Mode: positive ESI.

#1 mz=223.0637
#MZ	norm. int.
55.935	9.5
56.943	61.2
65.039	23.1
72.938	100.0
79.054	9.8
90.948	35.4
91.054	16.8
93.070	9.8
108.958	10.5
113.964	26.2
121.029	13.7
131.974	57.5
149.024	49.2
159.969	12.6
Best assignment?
Probably not a sample metabolite as such: iron adduct ion, FeC8H15N4+. RT = 411 s

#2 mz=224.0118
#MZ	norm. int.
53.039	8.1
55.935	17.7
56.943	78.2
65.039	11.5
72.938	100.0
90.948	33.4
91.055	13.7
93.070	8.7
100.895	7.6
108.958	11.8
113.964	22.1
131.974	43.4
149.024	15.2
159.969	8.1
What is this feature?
Likely inorganic or metal-containing ion. RT = 411 s

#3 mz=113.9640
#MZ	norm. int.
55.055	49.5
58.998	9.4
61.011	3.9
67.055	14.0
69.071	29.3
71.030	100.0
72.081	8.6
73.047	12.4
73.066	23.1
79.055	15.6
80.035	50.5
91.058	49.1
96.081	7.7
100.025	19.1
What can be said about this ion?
No confident match or formula. RT = 412 s

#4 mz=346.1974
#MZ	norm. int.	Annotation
55.055	40.1	C4H7+
56.050	4.3	C3H6N+
57.058	5.0
69.070	15.0	C5H9+
72.081	100.0	C4H10N+
84.045	39.9	C4H6NO+
86.097	43.0	C5H12N+
95.050	3.8
97.888	3.5
102.055	5.3	C4H8NO2+
148.918	3.6
183.114	4.9	C9H15N2O2+
212.024	3.5
261.133	3.6
What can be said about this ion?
Tentative composition C15H28N3O6+. The call may need more than this one scan. RT = 413 s

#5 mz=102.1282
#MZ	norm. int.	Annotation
55.055	19.8	C4H7+ (loss of C2H9N)
56.050	2.1
56.965	6.0
58.066	32.3	C3H8N+ (loss of C3H8)
59.050	1.8
60.045	11.6
60.081	2.1	C3H10N+ (loss of C3H6)
61.040	8.8
72.081	7.6	C4H10N+ (loss of C2H6)
74.061	10.5
74.097	32.6	C4H12N+ (loss of C2H4)
83.086	1.6
85.029	2.1
102.128	100.0	precursor
Annotation?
Tentatively Triethylamine, CCN(CC)CC (C6H15N, [M+H]+). Likely class: Organonitrogen compounds. RT = 413 s.
Chance of each structure for C6H15N [M+H]+: Triethylamine, CCN(CC)CC: 57%; none of these: 43%

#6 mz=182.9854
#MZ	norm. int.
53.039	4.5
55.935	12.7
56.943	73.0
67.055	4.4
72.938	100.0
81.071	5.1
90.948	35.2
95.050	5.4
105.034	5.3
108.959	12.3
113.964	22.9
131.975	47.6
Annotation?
Likely inorganic or metal-containing ion. RT = 414 s

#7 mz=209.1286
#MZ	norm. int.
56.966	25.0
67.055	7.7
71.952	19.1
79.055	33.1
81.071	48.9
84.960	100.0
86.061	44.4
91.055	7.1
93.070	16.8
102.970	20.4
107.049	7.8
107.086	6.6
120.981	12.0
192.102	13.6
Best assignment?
Tentative composition C11H17N2O2+. Some main peaks are unassigned, so the spectrum may be mixed. RT = 414 s

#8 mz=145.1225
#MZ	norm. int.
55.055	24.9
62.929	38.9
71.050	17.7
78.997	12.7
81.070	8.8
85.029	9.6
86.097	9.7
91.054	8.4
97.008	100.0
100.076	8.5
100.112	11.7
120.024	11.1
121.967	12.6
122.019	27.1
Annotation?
Ion C8H17O2+, likely [M+H]+ of C8H16O2; structure open. Some main peaks are unassigned, so the spectrum may be mixed. RT = 415 s

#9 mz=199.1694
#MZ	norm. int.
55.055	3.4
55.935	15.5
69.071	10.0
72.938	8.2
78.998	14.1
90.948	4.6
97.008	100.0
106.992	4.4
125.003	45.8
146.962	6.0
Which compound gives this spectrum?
The ion is C12H23O2+. Another ion of the same compound would help confirm this. Some main peaks are unassigned, so the spectrum may be mixed. RT = 418 s

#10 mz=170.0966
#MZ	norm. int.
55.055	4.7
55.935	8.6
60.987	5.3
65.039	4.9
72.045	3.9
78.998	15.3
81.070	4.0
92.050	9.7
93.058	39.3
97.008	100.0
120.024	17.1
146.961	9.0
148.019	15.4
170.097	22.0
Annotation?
The ion is C12H12N+. RT = 419 s

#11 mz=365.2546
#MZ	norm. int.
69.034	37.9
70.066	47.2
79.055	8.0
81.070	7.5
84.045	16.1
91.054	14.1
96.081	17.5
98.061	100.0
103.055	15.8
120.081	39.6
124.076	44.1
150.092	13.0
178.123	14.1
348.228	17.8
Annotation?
Precursor loses NH3 to 348.228. Fragments with one fitting formula: 150.092 C9H12NO+, 124.076 C7H10NO+, 120.081 C8H10N+, 103.055 C8H7+, 98.061 C5H8NO+, 96.081 C6H10N+, 91.054 C7H7+, 84.045 C4H6NO+, 81.070 C6H9+, 79.055 C6H7+, 69.034 C4H5O+. Often a marker: 120.081 (phenylalanine immonium), 84.045 (glutamate or glutamine fragment); isomers are possible. RT = 419 s

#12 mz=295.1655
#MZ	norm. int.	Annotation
55.055	4.4	C4H7+
65.039	7.4	C5H5+
67.055	6.6	C5H7+
69.070	6.0	C5H9+
79.055	4.0
81.070	7.9	C6H9+
86.097	10.1	C5H12N+
91.055	100.0	C7H7+
93.070	3.6
95.086	3.7
107.049	11.8	C7H7O+
119.049	17.5	C8H7O+
136.076	52.2	C8H10NO+
What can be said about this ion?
[M+H]+ of C15H22N2O4; probably H-Tyr-Leu-OH, CC(C)CC(NC(=O)C(N)Cc1ccc(O)cc1)C(=O)O or a near isomer. Likely class: Carboxylic acids and derivatives. RT = 419 s.
Chance of each structure for C15H22N2O4 [M+H]+: H-Tyr-Leu-OH, CC(C)CC(NC(=O)C(N)Cc1ccc(O)cc1)C(=O)O: 18%; none of these: 82%

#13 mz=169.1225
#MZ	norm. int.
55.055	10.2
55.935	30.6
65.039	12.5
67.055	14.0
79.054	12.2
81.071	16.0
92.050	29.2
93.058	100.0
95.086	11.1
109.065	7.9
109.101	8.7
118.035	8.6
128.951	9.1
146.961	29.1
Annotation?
Ion C10H17O2+, likely [M+H]+ of C10H16O2; structure open. Some main peaks are unassigned, so the spectrum may be mixed. RT = 420 s

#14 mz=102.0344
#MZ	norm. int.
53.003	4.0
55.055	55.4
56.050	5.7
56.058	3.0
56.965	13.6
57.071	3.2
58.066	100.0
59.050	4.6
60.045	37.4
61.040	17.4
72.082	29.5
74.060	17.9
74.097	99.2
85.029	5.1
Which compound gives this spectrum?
Not annotated. RT = 421 s

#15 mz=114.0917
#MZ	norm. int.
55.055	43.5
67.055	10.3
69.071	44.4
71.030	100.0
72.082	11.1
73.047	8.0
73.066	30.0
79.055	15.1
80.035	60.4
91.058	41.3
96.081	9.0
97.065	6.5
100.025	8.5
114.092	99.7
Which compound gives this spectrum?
The ion is C6H12NO+. RT = 421 s

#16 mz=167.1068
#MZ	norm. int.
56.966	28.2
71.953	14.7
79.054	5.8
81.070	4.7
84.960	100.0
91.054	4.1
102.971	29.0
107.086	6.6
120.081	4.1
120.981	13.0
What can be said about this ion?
Tentative composition C10H15O2+. The call may need more than this one scan. Some main peaks are unassigned, so the spectrum may be mixed. RT = 422 s

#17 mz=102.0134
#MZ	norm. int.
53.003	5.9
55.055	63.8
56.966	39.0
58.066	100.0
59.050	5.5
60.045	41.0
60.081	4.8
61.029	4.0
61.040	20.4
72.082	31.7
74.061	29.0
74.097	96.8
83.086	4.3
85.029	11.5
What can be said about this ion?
Unassigned. RT = 424 s

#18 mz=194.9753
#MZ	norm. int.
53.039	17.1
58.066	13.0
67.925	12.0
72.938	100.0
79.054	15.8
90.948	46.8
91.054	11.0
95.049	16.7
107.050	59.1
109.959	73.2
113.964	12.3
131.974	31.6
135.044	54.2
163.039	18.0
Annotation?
Unknown. RT = 425 s

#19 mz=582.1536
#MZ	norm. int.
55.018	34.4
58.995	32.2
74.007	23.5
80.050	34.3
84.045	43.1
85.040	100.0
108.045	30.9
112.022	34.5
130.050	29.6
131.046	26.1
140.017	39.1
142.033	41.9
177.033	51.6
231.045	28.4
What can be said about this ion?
Fragments with one fitting formula: 130.050 C5H8NO3+, 108.045 C6H6NO+, 84.045 C4H6NO+, 80.050 C5H6N+, 55.018 C3H3O+. Often a marker: 84.045 (glutamate or glutamine fragment); isomers are possible. RT = 425 s

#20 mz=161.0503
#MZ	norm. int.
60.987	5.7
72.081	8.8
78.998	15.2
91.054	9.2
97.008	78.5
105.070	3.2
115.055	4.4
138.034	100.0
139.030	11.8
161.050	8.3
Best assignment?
Unknown. RT = 426 s

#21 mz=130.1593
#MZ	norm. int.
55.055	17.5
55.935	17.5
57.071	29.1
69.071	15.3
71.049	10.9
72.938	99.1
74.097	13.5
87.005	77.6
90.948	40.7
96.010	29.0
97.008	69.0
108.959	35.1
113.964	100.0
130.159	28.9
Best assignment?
Tentative composition C8H20N+. The call may need more than this one scan. Some main peaks are unassigned, so the spectrum may be mixed. RT = 426 s

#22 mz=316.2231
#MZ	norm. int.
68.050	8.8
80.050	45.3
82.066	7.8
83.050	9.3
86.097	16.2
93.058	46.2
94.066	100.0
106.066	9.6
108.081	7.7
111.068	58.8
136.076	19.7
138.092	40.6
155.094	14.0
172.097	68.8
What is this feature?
Fragments with one fitting formula: 172.097 C8H14NO3+, 138.092 C8H12NO+, 136.076 C8H10NO+, 108.081 C7H10N+, 106.066 C7H8N+, 94.066 C6H8N+, 86.097 C5H12N+, 83.050 C5H7O+. Often a marker: 136.076 (tyrosine immonium), 86.097 (leucine or isoleucine immonium); isomers are possible. Formula candidates: C15H30N3O4+ (score 0.41, explains 74%). RT = 426 s

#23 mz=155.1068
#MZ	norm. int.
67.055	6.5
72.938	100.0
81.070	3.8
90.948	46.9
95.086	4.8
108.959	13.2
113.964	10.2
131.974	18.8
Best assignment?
Ion C9H15O2+, likely [M+H]+ of C9H14O2; structure open. Some main peaks are unassigned, so the spectrum may be mixed. RT = 429 s

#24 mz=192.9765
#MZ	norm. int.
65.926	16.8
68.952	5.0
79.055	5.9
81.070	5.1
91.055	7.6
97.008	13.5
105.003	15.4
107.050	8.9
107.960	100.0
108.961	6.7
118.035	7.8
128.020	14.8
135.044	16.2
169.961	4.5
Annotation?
Unassigned. RT = 430 s

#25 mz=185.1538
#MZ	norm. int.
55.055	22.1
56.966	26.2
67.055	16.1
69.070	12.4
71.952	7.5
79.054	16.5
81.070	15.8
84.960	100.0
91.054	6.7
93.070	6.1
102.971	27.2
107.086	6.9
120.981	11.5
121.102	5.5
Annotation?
Ion C11H21O2+, likely [M+H]+ of C11H20O2; structure open. Some main peaks are unassigned, so the spectrum may be mixed. RT = 430 s

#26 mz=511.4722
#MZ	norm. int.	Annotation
53.003	9.7	C3HO+
55.055	29.2	C4H7+
57.071	100.0	C4H9+
59.050	4.4	C3H7O+
71.086	39.6	C5H11+
83.049	7.3	C5H7O+
85.102	11.8	C6H13+
101.060	7.7	C5H9O2+
129.054	6.6	C6H9O3+
181.020	4.5
182.057	4.8
212.020	4.3
280.297	5.2
395.177	5.7
What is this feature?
Tentative composition C32H63O4+. Likely class: Fatty Acyls. RT = 430 s

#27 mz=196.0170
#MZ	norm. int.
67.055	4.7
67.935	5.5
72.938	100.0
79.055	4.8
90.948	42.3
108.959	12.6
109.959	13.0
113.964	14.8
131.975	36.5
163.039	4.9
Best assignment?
Likely inorganic or metal-containing ion. RT = 432 s

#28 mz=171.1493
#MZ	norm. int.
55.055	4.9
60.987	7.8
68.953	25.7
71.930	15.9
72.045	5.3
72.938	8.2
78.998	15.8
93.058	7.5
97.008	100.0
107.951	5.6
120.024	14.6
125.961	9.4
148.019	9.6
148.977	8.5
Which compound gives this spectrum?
Tentative composition C9H19N2O+. The call may need more than this one scan. Some main peaks are unassigned, so the spectrum may be mixed. RT = 433 s

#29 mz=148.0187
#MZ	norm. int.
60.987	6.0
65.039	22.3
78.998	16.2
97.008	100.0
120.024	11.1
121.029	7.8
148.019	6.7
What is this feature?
Tentative composition C11H2N+. May be an in-source fragment. RT = 435 s

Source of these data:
MS platform: Thermo-Fisher Q-Orbitrap MS/MS
Preparation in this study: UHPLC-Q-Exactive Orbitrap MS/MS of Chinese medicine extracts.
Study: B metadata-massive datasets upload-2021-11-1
